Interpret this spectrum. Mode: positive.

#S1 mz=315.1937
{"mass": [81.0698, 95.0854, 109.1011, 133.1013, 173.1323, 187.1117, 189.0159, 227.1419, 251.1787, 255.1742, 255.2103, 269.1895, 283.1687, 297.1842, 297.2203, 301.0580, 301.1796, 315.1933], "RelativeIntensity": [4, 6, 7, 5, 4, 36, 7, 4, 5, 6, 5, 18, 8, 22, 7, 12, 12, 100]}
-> Losses from the precursor: H2O to 297.1842, CH4O to 283.1687, CH2O2 to 269.1895, C2H4O2 to 255.1742. Tentative composition C20H27O3+. This scan alone may not settle the call. RT 19.3 min.
Structure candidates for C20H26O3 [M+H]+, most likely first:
- CC(C)c1ccc2c(c1)C(=O)CC1C(C)(C(=O)O)CCCC21C 30%
- CC(C)c1ccc2c(c1)C(=O)CC1C(C)(OC=O)CCCC21C 5%
- 12-Oxograndiflorenic acid, C=C1CC23CCC4C(C)(C(=O)O)CCCC4(C)C2=CC(=O)C1C3 4%
- CC(C)c1ccc2c(c1)CC(=O)C1C(C)(C(=O)O)CCCC21C 3%
- other 58%

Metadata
MS platform: Q Exactive HF
Sample: extract: solid-phase extraction (HLB disk), acetonitrile/water 10:90; method: LC-HRMS Q Exactive HF, positive mode; material: river surface water; setting: river, Luxembourg monitoring
Dataset: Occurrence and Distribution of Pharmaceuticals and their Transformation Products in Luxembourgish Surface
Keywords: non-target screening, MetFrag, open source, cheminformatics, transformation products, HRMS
